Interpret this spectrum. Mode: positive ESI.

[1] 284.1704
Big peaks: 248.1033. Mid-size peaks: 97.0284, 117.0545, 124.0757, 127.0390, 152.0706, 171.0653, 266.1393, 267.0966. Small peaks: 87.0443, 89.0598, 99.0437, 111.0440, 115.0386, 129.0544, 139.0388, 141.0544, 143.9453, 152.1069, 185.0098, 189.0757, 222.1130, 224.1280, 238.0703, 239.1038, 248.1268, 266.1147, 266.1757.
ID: Best ion formula, uncertain: C11H26NO7+. This ion alone may not settle the call. RT 1.0 min.

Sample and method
Source given for the study: environmental samples
MS platform: Q Exactive
Sample: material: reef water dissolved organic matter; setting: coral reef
Data set: Moorea2021 Diel PearlJam Recharge
